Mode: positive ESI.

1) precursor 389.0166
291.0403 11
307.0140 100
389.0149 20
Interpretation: Ion formula probably C16H12F2KN2O3S+. This ion alone may not settle the call. tR 0.4 min.

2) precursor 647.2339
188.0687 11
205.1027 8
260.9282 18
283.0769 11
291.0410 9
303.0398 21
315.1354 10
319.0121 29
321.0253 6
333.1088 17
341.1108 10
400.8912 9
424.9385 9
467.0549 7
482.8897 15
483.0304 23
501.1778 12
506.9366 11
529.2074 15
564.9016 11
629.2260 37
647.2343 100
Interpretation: Losses from the precursor: H2O to 629.2260, C6H10O4 to 501.1778. No confident formula. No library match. tR 0.4 min.

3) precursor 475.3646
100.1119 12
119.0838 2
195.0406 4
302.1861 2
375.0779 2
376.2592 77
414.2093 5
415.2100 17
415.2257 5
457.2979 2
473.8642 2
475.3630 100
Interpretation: Tentative formulas, best first: C27H47N4O3+ 0.59. Top candidate: [M+H]+ of C27H46N4O3. Under C27H47N4O3+: peaks explained: 376.2592 C21H34N3O3+, 100.1119 C6H14N+. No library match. tR 0.6 min.

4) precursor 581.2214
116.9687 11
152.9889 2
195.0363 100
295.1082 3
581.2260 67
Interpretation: Tentative formulas, best first: C31H32F3N4O2S+ 0.13. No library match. tR 0.8 min.

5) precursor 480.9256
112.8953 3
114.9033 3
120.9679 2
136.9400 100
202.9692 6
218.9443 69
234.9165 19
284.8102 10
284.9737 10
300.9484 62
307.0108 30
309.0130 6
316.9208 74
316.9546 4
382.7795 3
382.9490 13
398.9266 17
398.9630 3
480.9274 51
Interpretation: Reads as inorganic or metal-containing ion. tR 0.4 min.

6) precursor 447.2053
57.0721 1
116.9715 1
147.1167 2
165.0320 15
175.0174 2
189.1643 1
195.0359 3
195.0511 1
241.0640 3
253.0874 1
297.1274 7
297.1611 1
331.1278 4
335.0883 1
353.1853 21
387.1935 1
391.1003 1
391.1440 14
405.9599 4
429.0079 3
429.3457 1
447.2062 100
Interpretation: Losses from the precursor: C4H8 to 391.1440. By mass alone: 147.1167 C11H15+. Tentative formulas, best first: C22H31N4O4S+ 0.17. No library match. tR 0.8 min.

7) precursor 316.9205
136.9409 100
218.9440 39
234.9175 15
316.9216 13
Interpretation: Probably not a sample metabolite as such: salt cluster ion, C4H9O8PNaK2+. tR 0.4 min.

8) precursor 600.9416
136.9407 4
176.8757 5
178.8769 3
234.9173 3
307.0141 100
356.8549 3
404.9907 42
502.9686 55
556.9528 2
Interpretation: Reads as inorganic or metal-containing ion. tR 0.4 min.

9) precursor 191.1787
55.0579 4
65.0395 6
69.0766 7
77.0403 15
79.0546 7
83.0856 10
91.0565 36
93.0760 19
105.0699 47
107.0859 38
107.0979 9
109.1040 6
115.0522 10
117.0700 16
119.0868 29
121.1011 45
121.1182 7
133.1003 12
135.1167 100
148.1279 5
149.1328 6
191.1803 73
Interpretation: The ion is C14H23+. A better scan would help confirm this. tR 0.9 min.
Peaks: 191.1803: C14H23+ (precursor); 149.1328: C11H17+ (loss of C3H6); 135.1167: C10H15+ (loss of C4H8); 121.1011: C9H13+ (loss of C5H10); 107.0859: C8H11+ (loss of C6H12); 105.0699: C8H9+ (loss of C6H14); 83.0856: C6H11+ (loss of C8H12); 79.0546: C6H7+ (loss of C8H16); 65.0395: C5H5+ (loss of C9H18)

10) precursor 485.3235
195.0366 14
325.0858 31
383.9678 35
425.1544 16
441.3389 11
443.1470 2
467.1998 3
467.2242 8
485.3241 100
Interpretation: Ion formula probably C28H46NaO5+. This ion alone may not settle the call. tR 0.8 min.

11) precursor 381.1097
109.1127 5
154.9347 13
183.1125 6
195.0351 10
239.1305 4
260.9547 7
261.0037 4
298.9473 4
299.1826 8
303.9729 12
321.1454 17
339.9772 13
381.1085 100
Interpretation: The ion is C20H22KO5+. This ion alone may not settle the call. tR 0.9 min.

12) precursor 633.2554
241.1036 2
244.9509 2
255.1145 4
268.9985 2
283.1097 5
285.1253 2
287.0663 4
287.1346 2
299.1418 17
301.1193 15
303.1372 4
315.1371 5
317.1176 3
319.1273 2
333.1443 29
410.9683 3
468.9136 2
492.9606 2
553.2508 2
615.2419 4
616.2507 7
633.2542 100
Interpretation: C33H37N4O9+; most likely C33H36N4O9 as [M+H]+. No structure assigned. Likely class: Tetrapyrroles and derivatives. tR 0.4 min.
Peaks: 633.2542: C33H37N4O9+ (precursor); 616.2507: C33H36N4O8+•; 333.1443: C17H21N2O5+; 317.1176: C21H17O3+; 301.1193: C16H17N2O4+; 299.1418: C20H17N3+•; 287.0663: C14H11N2O5+; 285.1253: C16H17N2O3+; 283.1097: C16H15N2O3+; 255.1145: C15H15N2O2+; 241.1036: C7H17N2O7+

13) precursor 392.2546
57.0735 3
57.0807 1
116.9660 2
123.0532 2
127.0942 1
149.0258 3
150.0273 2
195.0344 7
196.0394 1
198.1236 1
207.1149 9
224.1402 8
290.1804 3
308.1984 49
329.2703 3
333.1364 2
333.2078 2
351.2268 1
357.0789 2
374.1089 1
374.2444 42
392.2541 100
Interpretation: C21H34N3O4+; most likely C21H33N3O4 as [M+H]+. No structure assigned. tR 0.8 min.
Structure candidates for C21H33N3O4 [M+H]+, most likely first: CC(C)(C)C(=O)Nc1cc(NC(=O)C(C)(C)C)c(O)c(NC(=O)C(C)(C)C)c1 (in silico): 19%; not listed: 81%
Peaks: 392.2541: C21H34N3O4+ (precursor); 374.2444: C21H32N3O3+ (loss of H2O); 308.1984: C16H26N3O3+ (loss of C5H8O); 224.1402: C11H18N3O2+ (loss of C10H16O2)

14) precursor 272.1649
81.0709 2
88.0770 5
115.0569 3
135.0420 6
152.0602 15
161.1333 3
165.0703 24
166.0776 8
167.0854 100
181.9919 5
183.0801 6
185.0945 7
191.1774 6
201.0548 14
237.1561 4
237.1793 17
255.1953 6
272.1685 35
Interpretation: Tentative formulas, best first: C17H22NO2+ 0.55. Top candidate: [M+H]+ of C17H21NO2. Under C17H22NO2+: peaks explained: 183.0801 C13H11O+, 167.0854 C13H11+. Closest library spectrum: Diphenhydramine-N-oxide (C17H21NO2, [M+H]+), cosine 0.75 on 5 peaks; too weak to name it. tR 0.5 min.

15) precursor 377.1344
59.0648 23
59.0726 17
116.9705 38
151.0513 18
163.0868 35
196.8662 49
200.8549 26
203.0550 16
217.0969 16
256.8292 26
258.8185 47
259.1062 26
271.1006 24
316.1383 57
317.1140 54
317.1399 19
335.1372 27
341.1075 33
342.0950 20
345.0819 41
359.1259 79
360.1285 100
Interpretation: Losses from the precursor: H2O to 359.1259, C2H4O2 to 317.1140. No confident formula. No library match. tR 0.4 min.

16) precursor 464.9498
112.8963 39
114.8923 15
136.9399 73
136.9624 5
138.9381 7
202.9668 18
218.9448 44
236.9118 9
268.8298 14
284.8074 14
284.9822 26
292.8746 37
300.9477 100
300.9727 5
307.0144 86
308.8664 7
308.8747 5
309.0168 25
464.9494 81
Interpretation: Reads as inorganic or metal-containing ion. tR 0.4 min.

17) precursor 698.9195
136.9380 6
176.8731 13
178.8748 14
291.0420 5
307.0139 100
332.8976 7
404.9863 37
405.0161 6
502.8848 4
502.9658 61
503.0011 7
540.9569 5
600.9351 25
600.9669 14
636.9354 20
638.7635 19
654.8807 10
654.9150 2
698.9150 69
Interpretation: Reads as inorganic or metal-containing ion. tR 0.5 min.

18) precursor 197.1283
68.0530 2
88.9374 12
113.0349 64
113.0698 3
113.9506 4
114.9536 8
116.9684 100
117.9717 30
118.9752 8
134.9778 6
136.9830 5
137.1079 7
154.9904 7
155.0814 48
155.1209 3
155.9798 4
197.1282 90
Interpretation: Ion formula probably C10H17N2O2+. This ion alone may not settle the call. tR 0.1 min.

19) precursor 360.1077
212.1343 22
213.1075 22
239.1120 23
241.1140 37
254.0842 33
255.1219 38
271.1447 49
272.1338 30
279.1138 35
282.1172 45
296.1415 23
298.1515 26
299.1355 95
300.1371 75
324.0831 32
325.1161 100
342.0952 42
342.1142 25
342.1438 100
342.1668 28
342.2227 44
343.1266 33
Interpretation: Ion formula probably C18H18NO7+. A better scan would help confirm this. Some main peaks are unassigned, so the spectrum may be mixed. tR 0.4 min.

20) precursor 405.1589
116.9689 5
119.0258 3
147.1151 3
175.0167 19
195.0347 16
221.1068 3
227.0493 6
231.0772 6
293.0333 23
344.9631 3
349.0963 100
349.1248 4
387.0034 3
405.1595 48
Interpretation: Losses from the precursor: C4H8 to 349.0963. Tentative formulas, best first: C19H25N4O4S+ 0.48. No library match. tR 1.0 min.

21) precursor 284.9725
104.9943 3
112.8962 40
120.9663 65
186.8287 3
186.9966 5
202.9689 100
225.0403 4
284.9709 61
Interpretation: Reads as inorganic or metal-containing ion. tR 0.4 min.

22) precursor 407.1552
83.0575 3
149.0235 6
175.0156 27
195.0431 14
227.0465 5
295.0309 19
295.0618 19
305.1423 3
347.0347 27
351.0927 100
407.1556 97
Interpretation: Losses from the precursor: C4H8 to 351.0927. Tentative formulas, best first: C18H23N4O7+ 0.12. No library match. tR 1.0 min.

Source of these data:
Source: Homo sapiens
Sample: material: plasma; method: QTOF positive mode
Study: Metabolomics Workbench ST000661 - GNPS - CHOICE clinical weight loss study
